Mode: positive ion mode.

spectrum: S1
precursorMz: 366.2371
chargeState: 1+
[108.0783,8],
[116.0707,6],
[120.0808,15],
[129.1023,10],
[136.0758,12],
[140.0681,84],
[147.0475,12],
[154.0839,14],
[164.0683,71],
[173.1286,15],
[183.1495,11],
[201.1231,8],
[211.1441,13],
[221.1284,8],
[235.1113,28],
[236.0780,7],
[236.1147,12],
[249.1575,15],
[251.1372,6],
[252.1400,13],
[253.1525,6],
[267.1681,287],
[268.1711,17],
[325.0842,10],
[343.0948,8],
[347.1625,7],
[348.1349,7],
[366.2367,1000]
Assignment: Peaks explained: 267.1681 C12H24N2NaO3+, 164.0683 C7H11NNaO2+, 140.0681 C5H11NNaO2+. C17H33N3NaO4+; most likely C17H33N3O4 as [M+Na]+. No structure assigned. Confidence 0.90. Elutes at 146 s.

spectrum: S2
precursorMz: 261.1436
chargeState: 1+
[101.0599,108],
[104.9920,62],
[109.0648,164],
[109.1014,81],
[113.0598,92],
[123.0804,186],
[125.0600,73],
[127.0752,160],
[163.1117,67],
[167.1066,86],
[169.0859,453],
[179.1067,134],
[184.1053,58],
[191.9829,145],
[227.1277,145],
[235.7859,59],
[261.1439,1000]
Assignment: Fragments with one fitting formula: 127.0752 C7H11O2+, 125.0600 C7H9O2+, 123.0804 C8H11O+, 113.0598 C6H9O2+, 109.1014 C8H13+, 109.0648 C7H9O+, 101.0599 C5H9O2+. Tentative formulas, best first: C11H21N2O5+ (68% of fragment height). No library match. Elutes at 391 s.

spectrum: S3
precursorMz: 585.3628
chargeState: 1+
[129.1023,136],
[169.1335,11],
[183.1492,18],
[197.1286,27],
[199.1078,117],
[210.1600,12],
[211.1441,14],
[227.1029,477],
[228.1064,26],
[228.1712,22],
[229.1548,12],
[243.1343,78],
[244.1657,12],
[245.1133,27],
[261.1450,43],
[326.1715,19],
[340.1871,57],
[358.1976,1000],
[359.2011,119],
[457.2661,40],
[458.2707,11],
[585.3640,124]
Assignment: Peaks explained: 358.1976 C16H28N3O6+, 227.1029 C10H15N2O4+, 199.1078 C9H15N2O3+, 129.1023 C6H13N2O+. Tentative composition C27H49N6O8+. Confidence 0.75. Elutes at 135 s.

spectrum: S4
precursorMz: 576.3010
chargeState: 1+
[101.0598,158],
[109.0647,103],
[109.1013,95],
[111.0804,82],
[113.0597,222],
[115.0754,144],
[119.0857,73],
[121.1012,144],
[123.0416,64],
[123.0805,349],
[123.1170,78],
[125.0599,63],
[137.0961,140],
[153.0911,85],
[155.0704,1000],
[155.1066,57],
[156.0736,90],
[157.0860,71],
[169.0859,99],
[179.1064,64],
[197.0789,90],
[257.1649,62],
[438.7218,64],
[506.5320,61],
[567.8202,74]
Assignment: Tentative formulas, best first: C27H46NO12+ (81% of fragment height). Top candidate: [M+NH4]+ of C27H42O12. If C27H46NO12+: peaks explained: 155.0704 C8H11O3+, 123.0805 C8H11O+, 113.0597 C6H9O2+. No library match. Elutes at 431 s.

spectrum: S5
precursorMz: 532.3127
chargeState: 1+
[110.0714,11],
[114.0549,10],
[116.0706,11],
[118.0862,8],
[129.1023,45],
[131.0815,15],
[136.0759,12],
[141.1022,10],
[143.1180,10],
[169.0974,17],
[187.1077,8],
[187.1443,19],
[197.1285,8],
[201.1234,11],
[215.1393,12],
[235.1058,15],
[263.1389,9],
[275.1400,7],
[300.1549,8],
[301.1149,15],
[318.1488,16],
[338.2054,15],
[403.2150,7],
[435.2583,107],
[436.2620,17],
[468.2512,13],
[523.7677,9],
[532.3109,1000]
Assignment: Fragments with one fitting formula: 169.0974 C8H13N2O2+, 143.1180 C7H15N2O+, 136.0759 C8H10NO+, 131.0815 C5H11N2O2+, 129.1023 C6H13N2O+, 116.0706 C5H10NO2+, 114.0549 C5H8NO2+, 110.0714 C5H8N3+. No confident formula. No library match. Elutes at 126 s.

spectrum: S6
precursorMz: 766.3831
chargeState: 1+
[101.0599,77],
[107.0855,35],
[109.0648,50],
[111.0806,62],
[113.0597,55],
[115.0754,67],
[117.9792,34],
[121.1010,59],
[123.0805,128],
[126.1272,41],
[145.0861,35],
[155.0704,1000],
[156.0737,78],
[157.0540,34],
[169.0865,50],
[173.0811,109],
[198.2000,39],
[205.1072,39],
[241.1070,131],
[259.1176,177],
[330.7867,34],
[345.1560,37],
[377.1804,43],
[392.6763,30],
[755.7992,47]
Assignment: Fragments with one fitting formula: 173.0811 C8H13O4+, 155.0704 C8H11O3+, 123.0805 C8H11O+, 121.1010 C9H13+, 115.0754 C6H11O2+, 113.0597 C6H9O2+, 111.0806 C7H11O+, 101.0599 C5H9O2+. No confident formula. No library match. Elutes at 421 s.

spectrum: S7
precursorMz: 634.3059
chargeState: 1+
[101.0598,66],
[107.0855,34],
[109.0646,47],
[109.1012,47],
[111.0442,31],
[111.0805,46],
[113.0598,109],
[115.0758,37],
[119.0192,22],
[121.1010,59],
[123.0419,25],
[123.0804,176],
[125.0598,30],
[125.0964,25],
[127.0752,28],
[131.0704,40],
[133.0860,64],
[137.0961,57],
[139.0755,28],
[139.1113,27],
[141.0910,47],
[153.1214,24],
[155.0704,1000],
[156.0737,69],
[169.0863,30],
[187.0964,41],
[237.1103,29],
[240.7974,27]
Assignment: Fragments with one fitting formula: 155.0704 C8H11O3+, 137.0961 C9H13O+, 133.0860 C6H13O3+, 123.0804 C8H11O+, 121.1010 C9H13+, 113.0598 C6H9O2+, 101.0598 C5H9O2+. Tentative formulas, best first: C29H48NO14+ (92% of fragment height). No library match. Elutes at 445 s.

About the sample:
Species: Pseudomonas sp. GM78
Instrument: Q Exactive
Sample: extract: methanol-water (1:1); material: culture supernatant; method: C18 reverse phase, positive mode, Q Exactive; medium: R2A; strain: Pseudomonas sp. GM78
Study: Populus trees 153 microbial isolates
Keywords: Populus tree, Plant-microbiome
MassIVE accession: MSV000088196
